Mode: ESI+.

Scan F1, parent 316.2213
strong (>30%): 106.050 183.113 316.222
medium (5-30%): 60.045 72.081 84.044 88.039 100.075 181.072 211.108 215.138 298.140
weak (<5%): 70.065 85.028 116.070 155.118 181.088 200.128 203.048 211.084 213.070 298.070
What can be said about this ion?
Ranked ion formulas (unconfirmed): C15H30N3O4+ (score 0.41, explains 69%). Low-mass fragments fit 106.050 C3H8NO3+, 100.075 C5H10NO+, 88.039 C3H6NO2+, 84.044 C4H6NO+, 72.081 C4H10N+, 60.045 C2H6NO+. tR 455 s.

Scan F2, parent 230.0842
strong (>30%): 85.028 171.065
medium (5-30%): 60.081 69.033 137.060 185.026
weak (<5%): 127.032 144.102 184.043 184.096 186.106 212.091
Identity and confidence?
Ion formula probably C10H16NO3S+. This ion alone may not settle the call. Estimated probability 0.65. tR 460 s.
Annotated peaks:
- 185.026: C8H9O3S+ loss of C2H7N
- 137.060: C8H9O2+ loss of C2H7NOS
- 85.028: C4H5O2+ loss of C6H11NOS
- 69.033: C4H5O+ loss of C6H11NO2S
- 60.081: C3H10N+ loss of C7H6O3S

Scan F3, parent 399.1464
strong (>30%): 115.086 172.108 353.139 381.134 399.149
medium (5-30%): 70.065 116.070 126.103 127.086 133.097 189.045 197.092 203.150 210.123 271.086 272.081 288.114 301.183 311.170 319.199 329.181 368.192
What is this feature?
[M+H]+ of C20H19FN4O4; best candidate, uncertain: Finafloxacin, N#Cc1c(N2CC3NCCOC3C2)c(F)cc2c(=O)c(C(=O)O)cn(C3CC3)c12. Class: Quinolines and derivatives. Estimated probability 0.58. tR 455 s.
Chance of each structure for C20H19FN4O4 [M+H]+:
- Finafloxacin, N#Cc1c(N2CC3NCCOC3C2)c(F)cc2c(=O)c(C(=O)O)cn(C3CC3)c12, p=0.58
- something else, p=0.42
Annotated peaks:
- 399.149: C20H20FN4O4+ (precursor)
- 381.134: C20H18FN4O3+ loss of H2O
- 353.139: C19H18FN4O2+ loss of CH2O2
- 272.081: C17H10N3O+ loss of C3H10FNO3
- 271.086: C18H11N2O+ loss of C2H9FN2O3
- 210.123: C10H16N3O2+ loss of C10H4FNO2
- 197.092: C9H13N2O3+
- 172.108: C7H14N3O2+
- 133.097: C5H13N2O2+
- 127.086: C6H11N2O+
- 126.103: C6H12N3+
- 116.070: C5H10NO2+
- 115.086: C5H11N2O+
- 70.065: C4H8N+

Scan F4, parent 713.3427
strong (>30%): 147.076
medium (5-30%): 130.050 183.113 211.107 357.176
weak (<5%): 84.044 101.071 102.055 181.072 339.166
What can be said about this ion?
Ranked ion formulas (unconfirmed): C29H53N4O16+ (score 0.11, explains 100%). Low-mass fragments fit 147.076 C5H11N2O3+, 130.050 C5H8NO3+. tR 453 s.

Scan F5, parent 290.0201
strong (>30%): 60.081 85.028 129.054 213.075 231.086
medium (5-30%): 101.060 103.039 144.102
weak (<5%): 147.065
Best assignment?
Low-mass fragments fit 85.028 C4H5O2+, 60.081 C3H10N+. tR 457 s.

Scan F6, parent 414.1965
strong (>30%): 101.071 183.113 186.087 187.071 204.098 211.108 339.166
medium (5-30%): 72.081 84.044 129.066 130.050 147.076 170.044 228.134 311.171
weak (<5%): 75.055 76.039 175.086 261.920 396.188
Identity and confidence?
Ranked ion formulas (unconfirmed): C17H28N5O7+ (score 0.14, explains 98%). Mass differences fit C2H5NO2 to 339.166. Low-mass fragments fit 147.076 C5H11N2O3+, 130.050 C5H8NO3+, 129.066 C5H9N2O2+, 101.071 C4H9N2O+, 84.044 C4H6NO+, 72.081 C4H10N+. tR 458 s.

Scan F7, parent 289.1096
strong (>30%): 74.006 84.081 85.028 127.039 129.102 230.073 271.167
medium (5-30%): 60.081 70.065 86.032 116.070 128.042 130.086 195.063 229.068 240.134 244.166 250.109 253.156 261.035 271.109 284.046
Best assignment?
Low-mass fragments fit 127.039 C6H7O3+, 85.028 C4H5O2+, 84.081 C5H10N+, 70.065 C4H8N+, 60.081 C3H10N+. tR 459 s.

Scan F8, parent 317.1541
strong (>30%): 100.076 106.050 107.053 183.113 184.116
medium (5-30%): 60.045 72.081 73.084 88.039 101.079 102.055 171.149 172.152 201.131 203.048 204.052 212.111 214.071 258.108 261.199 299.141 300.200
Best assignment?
Low-mass fragments fit 171.149 C9H19N2O+, 106.050 C3H8NO3+, 102.055 C4H8NO2+, 100.076 C5H10NO+, 88.039 C3H6NO2+, 72.081 C4H10N+, 60.045 C2H6NO+. tR 452 s.

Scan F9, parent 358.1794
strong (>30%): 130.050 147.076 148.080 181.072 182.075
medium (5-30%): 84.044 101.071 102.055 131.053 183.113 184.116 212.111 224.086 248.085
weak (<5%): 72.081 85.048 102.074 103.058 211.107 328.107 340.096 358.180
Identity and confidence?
Low-mass fragments fit 147.076 C5H11N2O3+, 130.050 C5H8NO3+, 102.055 C4H8NO2+, 101.071 C4H9N2O+, 84.044 C4H6NO+. tR 452 s.

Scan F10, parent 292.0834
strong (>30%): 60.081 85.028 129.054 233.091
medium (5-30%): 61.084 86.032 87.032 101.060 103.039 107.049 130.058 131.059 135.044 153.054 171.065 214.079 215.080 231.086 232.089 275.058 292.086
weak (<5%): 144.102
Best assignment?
Low-mass fragments fit 153.054 C8H9O3+, 129.054 C6H9O3+, 107.049 C7H7O+, 103.039 C4H7O3+, 101.060 C5H9O2+, 85.028 C4H5O2+, 60.081 C3H10N+. tR 454 s.

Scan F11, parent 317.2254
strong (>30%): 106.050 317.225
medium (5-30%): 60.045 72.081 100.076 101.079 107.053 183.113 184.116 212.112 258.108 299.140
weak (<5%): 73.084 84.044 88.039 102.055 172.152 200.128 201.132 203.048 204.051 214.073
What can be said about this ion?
Low-mass fragments fit 106.050 C3H8NO3+, 102.055 C4H8NO2+, 100.076 C5H10NO+, 88.039 C3H6NO2+, 84.044 C4H6NO+, 72.081 C4H10N+, 60.045 C2H6NO+. tR 452 s.

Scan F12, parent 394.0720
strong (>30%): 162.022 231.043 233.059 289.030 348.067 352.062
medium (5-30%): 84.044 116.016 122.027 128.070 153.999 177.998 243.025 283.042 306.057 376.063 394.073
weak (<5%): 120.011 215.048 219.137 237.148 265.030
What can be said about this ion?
Ranked ion formulas (unconfirmed): C13H20N3O7S2+ (score 0.14, explains 95%). Mass differences fit C2H2O to 352.062, CH2O2 to 348.067. Low-mass fragments fit 128.070 C6H10NO2+, 84.044 C4H6NO+. tR 457 s.

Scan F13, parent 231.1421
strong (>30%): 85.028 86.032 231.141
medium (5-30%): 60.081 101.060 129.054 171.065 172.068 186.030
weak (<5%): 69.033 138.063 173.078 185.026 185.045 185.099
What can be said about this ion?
Ion formula C11H20NO4+; adduct and structure open. The selected precursor is its M+1 isotope peak. Estimated probability 0.97. tR 460 s.

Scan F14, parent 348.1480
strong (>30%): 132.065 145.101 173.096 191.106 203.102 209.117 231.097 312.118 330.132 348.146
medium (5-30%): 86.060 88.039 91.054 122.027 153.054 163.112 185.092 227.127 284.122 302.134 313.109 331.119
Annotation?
C15H26NO6S+; most likely C15H25NO6S as [M+H]+. No structure assigned. Estimated probability 0.89. tR 456 s.
Annotated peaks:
- 348.146: C15H26NO6S+ (precursor)
- 331.119: C15H23O6S+ loss of NH3
- 313.109: C15H21O5S+ loss of H2O + NH3
- 227.127: C12H19O4+ loss of C3H7NO2S
- 209.117: C12H17O3+ loss of C3H9NO3S
- 191.106: C12H15O2+ loss of C3H11NO4S
- 173.096: C12H13O+ loss of C3H13NO5S
- 163.112: C11H15O+ loss of C4H11NO5S
- 153.054: C8H9O3+ loss of C7H17NO3S
- 145.101: C11H13+
- 132.065: C5H10NO3+
- 122.027: C3H8NO2S+
- 91.054: C7H7+
- 88.039: C3H6NO2+
- 86.060: C4H8NO+

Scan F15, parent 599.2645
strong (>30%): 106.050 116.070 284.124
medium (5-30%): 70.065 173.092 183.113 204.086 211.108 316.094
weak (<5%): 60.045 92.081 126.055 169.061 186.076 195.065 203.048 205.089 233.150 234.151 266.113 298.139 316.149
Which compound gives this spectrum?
Low-mass fragments fit 173.092 C7H13N2O3+, 116.070 C5H10NO2+, 106.050 C3H8NO3+, 70.065 C4H8N+. tR 452 s.

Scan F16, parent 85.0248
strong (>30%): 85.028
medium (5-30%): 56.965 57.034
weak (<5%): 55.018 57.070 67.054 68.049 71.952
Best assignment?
Unassigned. tR 457 s.

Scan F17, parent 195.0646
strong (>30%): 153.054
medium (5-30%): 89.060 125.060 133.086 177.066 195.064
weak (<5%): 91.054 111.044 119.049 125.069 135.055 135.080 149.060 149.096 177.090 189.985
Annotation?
[M+H]+ of C10H10O4; a weak lead is Vanillin acetate, COc1cc(C=O)ccc1OC(C)=O or something close to it. Estimated probability 0.51. tR 461 s.
Chance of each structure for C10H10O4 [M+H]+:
- Vanillin acetate, COc1cc(C=O)ccc1OC(C)=O, p=0.18
- (5-formyl-2-methoxyphenyl) acetate, COc1ccc(C=O)cc1OC(C)=O, p=0.07
- something else, p=0.75
Annotated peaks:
- 195.064: C10H11O4+ (precursor)
- 153.054: C8H9O3+ loss of C2H2O
- 125.060: C7H9O2+ loss of C3H2O2
- 119.049: C8H7O+ loss of C2H4O3
- 111.044: C6H7O2+ loss of C4H4O2

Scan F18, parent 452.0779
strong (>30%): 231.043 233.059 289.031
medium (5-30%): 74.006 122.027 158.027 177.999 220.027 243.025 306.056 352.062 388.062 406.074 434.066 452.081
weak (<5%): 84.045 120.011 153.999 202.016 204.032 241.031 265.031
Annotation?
Ranked ion formulas (unconfirmed): C15H22N3O9S2+ (score 0.89, explains 100%); C23H18NO7S+ (score 0.09, explains 93%). If right, neutral C15H21N3O9S2, [M+H]+. Under C15H22N3O9S2+: assigned ions: 434.066 C15H20N3O8S2+, 406.074 C14H20N3O7S2+, 388.062 C14H18N3O6S2+, 352.062 C11H18N3O6S2+, 233.059 C8H13N2O4S+, 231.043 C8H11N2O4S+, 220.027 C7H10NO5S+, 158.027 C6H8NO2S+, 122.027 C3H8NO2S+, 84.045 C4H6NO+, 74.006 C2H4NS+. Mass differences fit H2O to 434.066, CH2O2 to 406.074, CH2O2 + H2O to 388.062. tR 462 s.

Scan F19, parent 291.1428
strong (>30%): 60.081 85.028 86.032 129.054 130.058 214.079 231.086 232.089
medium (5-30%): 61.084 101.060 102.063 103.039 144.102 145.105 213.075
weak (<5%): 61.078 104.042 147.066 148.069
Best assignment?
Low-mass fragments fit 144.102 C7H14NO2+, 129.054 C6H9O3+, 103.039 C4H7O3+, 101.060 C5H9O2+, 85.028 C4H5O2+, 60.081 C3H10N+. tR 462 s.

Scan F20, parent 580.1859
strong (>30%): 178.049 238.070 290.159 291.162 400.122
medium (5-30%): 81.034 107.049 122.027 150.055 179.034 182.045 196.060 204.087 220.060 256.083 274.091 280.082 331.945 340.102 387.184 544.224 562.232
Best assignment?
Ion formula probably C23H34NO16+. Estimated probability 0.59. tR 459 s.
Annotated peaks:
- 400.122: C17H22NO10+ loss of C6H12O6
- 340.102: C15H18NO8+
- 291.162: C20H21NO+•
- 290.159: C13H24NO6+
- 280.082: C13H14NO6+
- 274.091: C11H16NO7+
- 238.070: C11H12NO5+
- 220.060: C11H10NO4+
- 204.087: C8H14NO5+
- 196.060: C9H10NO4+
- 182.045: C8H8NO4+
- 179.034: C9H7O4+
- 178.049: C9H8NO3+
- 150.055: C8H8NO2+
- 107.049: C7H7O+
- 81.034: C5H5O+

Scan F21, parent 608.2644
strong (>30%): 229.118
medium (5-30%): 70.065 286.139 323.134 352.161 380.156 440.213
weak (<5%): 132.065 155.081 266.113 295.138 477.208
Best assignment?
Ranked ion formulas (unconfirmed): C25H42N3O14+ (score 0.13, explains 100%). Low-mass fragments fit 70.065 C4H8N+. tR 461 s.

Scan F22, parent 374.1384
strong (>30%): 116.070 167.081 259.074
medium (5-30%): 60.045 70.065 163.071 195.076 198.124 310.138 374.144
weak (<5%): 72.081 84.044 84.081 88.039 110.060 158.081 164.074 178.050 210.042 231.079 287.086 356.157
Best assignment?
C15H24N3O6S+; most likely C15H23N3O6S as [M+H]+. No structure assigned. Estimated probability 0.73. tR 456 s.
Chance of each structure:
- CS(=O)CCC(NC(=O)C1CCC(=O)N1)C(=O)N1CCCC1C(=O)O as [M+H]+ (in silico), p=0.13
- CS(=O)CCC(NC(=O)C(N)CCC(=O)O)C(=O)N1CCCC1C(=O)O as [M+H-H2O]+ (in silico), p=0.06
- something else, p=0.81
Annotated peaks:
- 259.074: C10H15N2O4S+ loss of C5H9NO2
- 198.124: C9H16N3O2+ loss of C6H8O4S
- 195.076: C9H11N2O3+ loss of C6H13NO3S
- 167.081: C8H11N2O2+
- 164.074: C6H14NO2S+
- 163.071: C5H11N2O4+
- 158.081: C7H12NO3+
- 116.070: C5H10NO2+
- 84.044: C4H6NO+
- 72.081: C4H10N+
- 70.065: C4H8N+
- 60.045: C2H6NO+

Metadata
Organism or sample type: Homo sapiens
Sample metadata: material: meconium; method: LC-MS/MS positive, data-dependent MS2 setting IE2
Study: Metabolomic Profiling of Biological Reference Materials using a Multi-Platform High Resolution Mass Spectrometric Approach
